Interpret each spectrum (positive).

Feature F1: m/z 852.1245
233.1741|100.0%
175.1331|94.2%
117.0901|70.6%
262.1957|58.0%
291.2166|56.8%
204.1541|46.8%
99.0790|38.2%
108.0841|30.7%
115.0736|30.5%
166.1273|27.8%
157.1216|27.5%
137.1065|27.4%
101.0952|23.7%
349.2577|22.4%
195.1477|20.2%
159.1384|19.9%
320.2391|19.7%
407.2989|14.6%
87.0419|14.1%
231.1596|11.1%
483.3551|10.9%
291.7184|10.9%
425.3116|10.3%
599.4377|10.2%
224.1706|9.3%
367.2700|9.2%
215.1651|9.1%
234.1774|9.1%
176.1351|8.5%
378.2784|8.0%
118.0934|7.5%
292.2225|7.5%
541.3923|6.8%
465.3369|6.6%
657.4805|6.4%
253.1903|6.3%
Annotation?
By mass alone: 159.1384 C9H19O2+, 137.1065 C8H13N2+. tR 530 s.

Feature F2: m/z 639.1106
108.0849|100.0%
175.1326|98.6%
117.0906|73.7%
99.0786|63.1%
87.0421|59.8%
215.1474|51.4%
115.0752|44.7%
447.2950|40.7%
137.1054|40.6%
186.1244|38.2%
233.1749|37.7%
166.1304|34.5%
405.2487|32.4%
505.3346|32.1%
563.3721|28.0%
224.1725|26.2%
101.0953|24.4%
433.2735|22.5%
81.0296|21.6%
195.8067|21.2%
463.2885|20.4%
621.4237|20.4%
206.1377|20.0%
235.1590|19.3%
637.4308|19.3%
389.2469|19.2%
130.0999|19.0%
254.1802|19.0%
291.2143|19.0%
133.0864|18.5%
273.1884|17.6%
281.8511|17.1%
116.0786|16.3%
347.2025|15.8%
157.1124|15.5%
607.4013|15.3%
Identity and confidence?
By mass alone: 133.0864 C6H13O3+, 117.0906 C6H13O2+, 115.0752 C6H11O2+. Often a marker: 133.0864 (polyethylene glycol unit); isomers are possible. tR 530 s.

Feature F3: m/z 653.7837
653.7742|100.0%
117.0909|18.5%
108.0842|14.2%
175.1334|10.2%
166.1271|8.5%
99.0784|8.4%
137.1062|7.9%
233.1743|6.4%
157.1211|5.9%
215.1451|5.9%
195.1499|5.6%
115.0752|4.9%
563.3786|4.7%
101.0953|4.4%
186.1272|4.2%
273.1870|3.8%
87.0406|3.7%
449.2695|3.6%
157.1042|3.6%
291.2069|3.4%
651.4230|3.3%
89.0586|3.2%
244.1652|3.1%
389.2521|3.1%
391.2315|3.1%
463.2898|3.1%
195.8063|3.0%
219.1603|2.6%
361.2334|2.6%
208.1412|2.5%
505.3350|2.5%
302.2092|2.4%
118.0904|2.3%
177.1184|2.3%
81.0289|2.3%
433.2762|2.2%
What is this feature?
By mass alone: 117.0909 C6H13O2+, 115.0752 C6H11O2+. tR 527 s.

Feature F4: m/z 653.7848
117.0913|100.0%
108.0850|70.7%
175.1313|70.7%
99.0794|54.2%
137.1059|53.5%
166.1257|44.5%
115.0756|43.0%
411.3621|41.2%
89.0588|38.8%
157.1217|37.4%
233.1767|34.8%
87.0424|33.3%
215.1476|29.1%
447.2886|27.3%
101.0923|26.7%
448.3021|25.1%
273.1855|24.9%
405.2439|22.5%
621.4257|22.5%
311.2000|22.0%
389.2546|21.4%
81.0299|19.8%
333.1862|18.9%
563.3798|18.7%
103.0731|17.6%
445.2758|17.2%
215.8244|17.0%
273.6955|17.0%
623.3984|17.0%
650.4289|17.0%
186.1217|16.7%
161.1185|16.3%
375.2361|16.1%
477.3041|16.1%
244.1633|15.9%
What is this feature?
By mass alone: 117.0913 C6H13O2+, 115.0756 C6H11O2+. tR 526 s.

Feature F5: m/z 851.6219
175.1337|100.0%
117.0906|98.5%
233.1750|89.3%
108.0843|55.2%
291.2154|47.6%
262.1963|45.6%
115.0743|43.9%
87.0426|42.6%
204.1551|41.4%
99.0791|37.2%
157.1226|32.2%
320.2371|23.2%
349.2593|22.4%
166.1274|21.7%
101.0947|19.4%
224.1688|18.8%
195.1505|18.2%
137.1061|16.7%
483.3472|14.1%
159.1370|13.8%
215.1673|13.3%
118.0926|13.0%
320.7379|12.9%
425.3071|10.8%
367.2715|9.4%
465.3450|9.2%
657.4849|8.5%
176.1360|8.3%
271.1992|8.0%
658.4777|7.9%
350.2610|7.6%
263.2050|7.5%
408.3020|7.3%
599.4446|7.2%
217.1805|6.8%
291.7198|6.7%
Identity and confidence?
By mass alone: 157.1226 C9H17O2+, 117.0906 C6H13O2+. tR 528 s.

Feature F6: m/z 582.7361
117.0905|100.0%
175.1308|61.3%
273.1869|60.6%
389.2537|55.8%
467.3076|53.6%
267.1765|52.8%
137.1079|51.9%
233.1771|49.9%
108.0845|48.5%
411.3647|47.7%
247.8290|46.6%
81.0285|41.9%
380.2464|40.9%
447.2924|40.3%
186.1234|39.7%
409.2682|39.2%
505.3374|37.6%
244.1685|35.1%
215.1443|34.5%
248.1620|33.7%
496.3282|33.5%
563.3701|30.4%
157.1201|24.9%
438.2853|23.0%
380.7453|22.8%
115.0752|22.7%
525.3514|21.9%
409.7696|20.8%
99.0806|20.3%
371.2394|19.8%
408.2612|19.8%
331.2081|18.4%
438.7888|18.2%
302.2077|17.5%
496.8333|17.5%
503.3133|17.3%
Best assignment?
By mass alone: 115.0752 C6H11O2+, 99.0806 C6H11O+. tR 530 s.

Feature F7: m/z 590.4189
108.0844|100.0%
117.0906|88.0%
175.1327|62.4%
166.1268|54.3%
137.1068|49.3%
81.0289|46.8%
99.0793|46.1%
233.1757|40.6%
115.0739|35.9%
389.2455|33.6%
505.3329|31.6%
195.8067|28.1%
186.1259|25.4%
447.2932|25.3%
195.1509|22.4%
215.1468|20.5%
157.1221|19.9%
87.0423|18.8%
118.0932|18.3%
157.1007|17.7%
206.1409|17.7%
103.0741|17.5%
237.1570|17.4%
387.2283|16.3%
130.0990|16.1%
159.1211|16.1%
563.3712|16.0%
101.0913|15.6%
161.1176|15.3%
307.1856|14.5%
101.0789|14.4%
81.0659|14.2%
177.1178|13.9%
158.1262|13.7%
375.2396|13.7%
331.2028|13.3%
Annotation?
By mass alone: 161.1176 C8H17O3+, 157.1221 C9H17O2+, 157.1007 C12H13+, 137.1068 C8H13N2+, 117.0906 C6H13O2+. tR 524 s.

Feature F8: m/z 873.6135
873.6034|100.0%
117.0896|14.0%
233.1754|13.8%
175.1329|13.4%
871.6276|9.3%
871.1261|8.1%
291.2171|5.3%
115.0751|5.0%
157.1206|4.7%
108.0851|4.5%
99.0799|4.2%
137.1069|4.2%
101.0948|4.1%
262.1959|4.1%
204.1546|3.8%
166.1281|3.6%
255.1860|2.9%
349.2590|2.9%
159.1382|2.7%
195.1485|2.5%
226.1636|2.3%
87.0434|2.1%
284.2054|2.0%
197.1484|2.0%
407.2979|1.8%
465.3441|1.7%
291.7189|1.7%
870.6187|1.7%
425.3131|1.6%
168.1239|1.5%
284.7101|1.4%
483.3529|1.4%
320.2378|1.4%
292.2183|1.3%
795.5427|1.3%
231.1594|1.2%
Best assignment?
By mass alone: 168.1239 C7H14N5+, 159.1382 C9H19O2+, 137.1069 C8H13N2+, 115.0751 C6H11O2+, 87.0434 C4H7O2+. tR 526 s.
